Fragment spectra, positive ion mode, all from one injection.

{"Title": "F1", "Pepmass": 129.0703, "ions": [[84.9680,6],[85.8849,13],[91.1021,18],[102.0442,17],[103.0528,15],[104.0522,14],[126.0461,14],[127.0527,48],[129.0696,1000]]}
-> The ion is C10H9+. Eluted at 411 s.

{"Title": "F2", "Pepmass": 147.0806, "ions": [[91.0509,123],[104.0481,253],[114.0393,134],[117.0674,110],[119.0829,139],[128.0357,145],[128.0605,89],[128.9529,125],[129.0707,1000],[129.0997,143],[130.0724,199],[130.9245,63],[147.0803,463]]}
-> Best ion formula, uncertain: C10H11O+. Possibly formed in the source. Eluted at 412 s.

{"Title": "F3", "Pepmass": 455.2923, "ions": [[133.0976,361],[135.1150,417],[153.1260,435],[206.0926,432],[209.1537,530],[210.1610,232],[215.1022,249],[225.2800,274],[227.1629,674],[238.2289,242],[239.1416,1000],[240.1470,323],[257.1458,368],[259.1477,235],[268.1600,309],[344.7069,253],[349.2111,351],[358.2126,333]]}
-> The ion is C30H40NaO2+. This ion alone may not settle the call. Some main peaks are unassigned, so the spectrum may be mixed. Eluted at 412 s.

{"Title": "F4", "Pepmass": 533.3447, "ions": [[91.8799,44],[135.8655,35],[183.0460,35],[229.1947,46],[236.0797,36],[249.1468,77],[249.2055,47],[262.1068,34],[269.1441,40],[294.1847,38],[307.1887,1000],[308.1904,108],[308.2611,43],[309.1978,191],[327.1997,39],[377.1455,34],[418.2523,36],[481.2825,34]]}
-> Best ion formula, uncertain: C26H54KO8+. This ion alone may not settle the call. Eluted at 416 s.

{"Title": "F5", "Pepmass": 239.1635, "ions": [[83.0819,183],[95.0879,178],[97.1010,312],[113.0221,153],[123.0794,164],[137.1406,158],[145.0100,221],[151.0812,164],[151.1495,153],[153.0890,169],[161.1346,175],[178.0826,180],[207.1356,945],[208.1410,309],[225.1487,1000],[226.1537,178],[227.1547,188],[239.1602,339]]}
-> Best ion formula, uncertain: C14H23O3+. Some main peaks are unassigned, so the spectrum may be mixed. Eluted at 417 s.

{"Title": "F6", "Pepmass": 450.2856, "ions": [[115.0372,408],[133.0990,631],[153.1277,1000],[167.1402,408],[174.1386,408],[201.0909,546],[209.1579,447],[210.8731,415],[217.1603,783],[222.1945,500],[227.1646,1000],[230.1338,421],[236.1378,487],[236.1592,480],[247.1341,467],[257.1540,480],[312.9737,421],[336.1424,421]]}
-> Best ion formula, uncertain: C25H40NO6+. Some main peaks are unassigned, so the spectrum may be mixed. Eluted at 420 s.

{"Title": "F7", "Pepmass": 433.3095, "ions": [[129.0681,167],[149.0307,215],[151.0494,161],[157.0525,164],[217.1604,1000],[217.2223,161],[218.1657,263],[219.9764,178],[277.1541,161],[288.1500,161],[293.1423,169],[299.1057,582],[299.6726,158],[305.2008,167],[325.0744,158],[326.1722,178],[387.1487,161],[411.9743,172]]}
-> Best ion formula, uncertain: C30H41O2+. This ion alone may not settle the call. Some main peaks are unassigned, so the spectrum may be mixed. Eluted at 420 s.

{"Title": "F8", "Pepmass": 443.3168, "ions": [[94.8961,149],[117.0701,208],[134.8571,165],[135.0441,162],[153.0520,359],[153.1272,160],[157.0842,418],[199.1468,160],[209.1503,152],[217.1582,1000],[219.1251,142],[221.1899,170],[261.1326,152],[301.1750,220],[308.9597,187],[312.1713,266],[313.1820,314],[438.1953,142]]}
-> Best ion formula, uncertain: C28H43O4+. Some main peaks are unassigned, so the spectrum may be mixed. Eluted at 420 s.

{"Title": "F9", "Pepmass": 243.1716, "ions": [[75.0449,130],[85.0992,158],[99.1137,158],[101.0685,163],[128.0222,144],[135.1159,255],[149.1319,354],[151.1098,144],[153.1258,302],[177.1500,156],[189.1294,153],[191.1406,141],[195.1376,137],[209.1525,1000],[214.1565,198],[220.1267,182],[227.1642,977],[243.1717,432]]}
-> The ion is C15H24NaO+. This ion alone may not settle the call. Some main peaks are unassigned, so the spectrum may be mixed. Eluted at 424 s.

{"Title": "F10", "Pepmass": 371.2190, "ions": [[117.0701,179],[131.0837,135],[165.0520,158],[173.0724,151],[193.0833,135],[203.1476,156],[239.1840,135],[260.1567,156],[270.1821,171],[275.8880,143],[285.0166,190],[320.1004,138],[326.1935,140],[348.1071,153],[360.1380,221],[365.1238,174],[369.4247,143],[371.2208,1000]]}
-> Best ion formula, uncertain: C21H32NaO4+. This ion alone may not settle the call. Some main peaks are unassigned, so the spectrum may be mixed. Eluted at 424 s.

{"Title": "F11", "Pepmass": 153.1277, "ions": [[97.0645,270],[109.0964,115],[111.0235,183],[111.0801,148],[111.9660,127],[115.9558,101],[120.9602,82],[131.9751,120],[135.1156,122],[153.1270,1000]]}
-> The ion is C10H17O+. Possibly formed in the source. Eluted at 426 s.

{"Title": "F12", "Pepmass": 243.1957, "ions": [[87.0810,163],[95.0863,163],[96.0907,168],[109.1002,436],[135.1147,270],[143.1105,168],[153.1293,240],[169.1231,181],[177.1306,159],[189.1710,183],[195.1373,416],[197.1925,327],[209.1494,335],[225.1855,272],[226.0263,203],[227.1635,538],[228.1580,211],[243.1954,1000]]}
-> The ion is C14H27O3+. Eluted at 427 s.

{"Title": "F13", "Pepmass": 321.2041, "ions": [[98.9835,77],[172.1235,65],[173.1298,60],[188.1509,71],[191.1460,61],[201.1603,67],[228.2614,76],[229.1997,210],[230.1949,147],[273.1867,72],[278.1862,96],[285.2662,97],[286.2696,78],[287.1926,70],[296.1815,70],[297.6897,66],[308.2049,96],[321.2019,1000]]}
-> Best ion formula, uncertain: C17H30NaO4+. This ion alone may not settle the call. Eluted at 433 s.

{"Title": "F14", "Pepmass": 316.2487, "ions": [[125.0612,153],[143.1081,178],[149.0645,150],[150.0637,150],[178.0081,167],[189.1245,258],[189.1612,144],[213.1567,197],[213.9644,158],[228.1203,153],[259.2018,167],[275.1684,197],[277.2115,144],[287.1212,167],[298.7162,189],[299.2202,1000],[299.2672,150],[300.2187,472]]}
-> Best ion formula, uncertain: C17H34NO4+. Some main peaks are unassigned, so the spectrum may be mixed. Eluted at 433 s.

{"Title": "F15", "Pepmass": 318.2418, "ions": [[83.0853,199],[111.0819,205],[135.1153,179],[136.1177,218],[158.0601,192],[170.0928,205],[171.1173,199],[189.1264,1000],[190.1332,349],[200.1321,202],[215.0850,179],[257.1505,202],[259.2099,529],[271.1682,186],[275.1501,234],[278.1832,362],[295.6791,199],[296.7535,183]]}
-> Best ion formula, uncertain: C20H32NO2+. Some main peaks are unassigned, so the spectrum may be mixed. Eluted at 435 s.

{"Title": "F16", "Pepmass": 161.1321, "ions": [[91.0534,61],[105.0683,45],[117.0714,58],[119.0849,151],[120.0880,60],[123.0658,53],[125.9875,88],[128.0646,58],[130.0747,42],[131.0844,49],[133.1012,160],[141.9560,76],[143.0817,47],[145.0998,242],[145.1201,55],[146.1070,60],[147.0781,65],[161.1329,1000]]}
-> The ion is C12H17+. Eluted at 435 s.

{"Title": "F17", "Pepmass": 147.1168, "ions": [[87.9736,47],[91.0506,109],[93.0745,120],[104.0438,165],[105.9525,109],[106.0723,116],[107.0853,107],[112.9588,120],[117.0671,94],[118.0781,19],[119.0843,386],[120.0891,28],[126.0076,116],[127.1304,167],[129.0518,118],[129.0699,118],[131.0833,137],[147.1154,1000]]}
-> Best ion formula, uncertain: C11H15+. Eluted at 436 s.

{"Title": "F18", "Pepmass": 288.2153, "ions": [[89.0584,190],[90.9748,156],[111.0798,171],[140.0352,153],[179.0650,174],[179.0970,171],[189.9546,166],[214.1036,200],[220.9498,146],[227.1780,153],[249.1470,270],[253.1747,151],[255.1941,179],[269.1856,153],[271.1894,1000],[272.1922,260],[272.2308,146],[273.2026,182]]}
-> Losses from the precursor: NH3 to 271.1894. Tentative formulas, best first: C15H30NO4+ 0.56. If C15H30NO4+: fragment formulas: 271.1894 C15H27O4+, 111.0798 C7H11O+. Eluted at 436 s.

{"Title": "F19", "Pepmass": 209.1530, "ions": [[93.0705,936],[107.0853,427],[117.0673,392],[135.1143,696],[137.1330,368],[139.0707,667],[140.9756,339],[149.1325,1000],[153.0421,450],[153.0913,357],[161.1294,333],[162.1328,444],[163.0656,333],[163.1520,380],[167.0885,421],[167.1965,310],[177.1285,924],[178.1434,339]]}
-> The ion is C13H21O2+. Some main peaks are unassigned, so the spectrum may be mixed. Eluted at 441 s.

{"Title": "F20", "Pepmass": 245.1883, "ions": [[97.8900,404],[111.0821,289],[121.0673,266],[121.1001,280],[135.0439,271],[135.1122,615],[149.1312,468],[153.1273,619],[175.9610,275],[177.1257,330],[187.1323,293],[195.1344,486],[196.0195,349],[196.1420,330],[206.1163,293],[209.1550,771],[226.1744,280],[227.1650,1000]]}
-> The ion is C15H26NaO+. This ion alone may not settle the call. Some main peaks are unassigned, so the spectrum may be mixed. Eluted at 441 s.

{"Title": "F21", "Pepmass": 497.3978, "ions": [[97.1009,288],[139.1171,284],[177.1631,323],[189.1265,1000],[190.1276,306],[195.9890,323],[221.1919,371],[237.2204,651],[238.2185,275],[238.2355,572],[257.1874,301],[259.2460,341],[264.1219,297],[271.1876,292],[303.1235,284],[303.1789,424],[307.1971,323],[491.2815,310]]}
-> Small ions: 97.1009 C7H13+. Eluted at 444 s.

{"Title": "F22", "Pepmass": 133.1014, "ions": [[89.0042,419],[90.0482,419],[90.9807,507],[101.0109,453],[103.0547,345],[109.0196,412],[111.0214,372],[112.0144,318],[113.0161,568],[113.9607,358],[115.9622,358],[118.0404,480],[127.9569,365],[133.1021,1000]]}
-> Best ion formula, uncertain: C10H13+. A better scan would help confirm this. Some main peaks are unassigned, so the spectrum may be mixed. Eluted at 446 s.

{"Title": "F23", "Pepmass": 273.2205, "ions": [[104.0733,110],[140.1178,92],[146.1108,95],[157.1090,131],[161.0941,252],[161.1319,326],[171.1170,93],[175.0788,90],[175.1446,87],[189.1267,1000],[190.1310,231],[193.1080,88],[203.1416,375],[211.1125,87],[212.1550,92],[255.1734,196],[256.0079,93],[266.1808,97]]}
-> Best ion formula, uncertain: C19H29O+. Eluted at 452 s.
Candidates for C19H28O [M+H]+, with the chance of each: CC(=O)c1cc2c(cc1C)C(C)(C)C(C)C(C)C2(C)C: 13%; CCc1cc2c(cc1C(C)=O)C(C)(C)CC(C)C2(C)C: 7%; CC(=O)c1c(C)cc2c(c1C)C(C)(C)C(C)C(C)(C)C2: 6%; CCC1(C)CCC(C)(CC)c2cc(C(C)=O)c(C)cc21: 5%; something else: 69%
Annotated peaks: 161.1319 = C12H17+; 171.1170 = C13H15+; 189.1267 = C13H17O+; 203.1416 = C14H19O+

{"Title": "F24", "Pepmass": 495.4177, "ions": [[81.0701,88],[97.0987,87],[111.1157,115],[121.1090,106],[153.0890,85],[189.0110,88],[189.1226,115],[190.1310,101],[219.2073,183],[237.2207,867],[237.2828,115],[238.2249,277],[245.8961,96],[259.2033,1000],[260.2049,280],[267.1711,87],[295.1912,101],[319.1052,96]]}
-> The ion is C32H56NaO2+. A better scan would help confirm this. Eluted at 453 s.
Annotated peaks: 81.0701 = C6H9+; 111.1157 = C8H15+; 153.0890 = C7H14NaO2+; 267.1711 = C17H24NaO+

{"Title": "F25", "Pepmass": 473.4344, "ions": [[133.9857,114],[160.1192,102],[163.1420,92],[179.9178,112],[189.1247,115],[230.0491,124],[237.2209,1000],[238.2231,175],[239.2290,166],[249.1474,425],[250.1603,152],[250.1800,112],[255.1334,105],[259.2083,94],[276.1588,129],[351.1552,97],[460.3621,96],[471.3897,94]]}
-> The ion is C32H57O2+. This ion alone may not settle the call. Some main peaks are unassigned, so the spectrum may be mixed. Eluted at 453 s.

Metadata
Study organism: Homo sapiens
MS platform: maXis
Method: UPLC-Q-TOF maXis positive mode
Material: personal beauty product
Dataset: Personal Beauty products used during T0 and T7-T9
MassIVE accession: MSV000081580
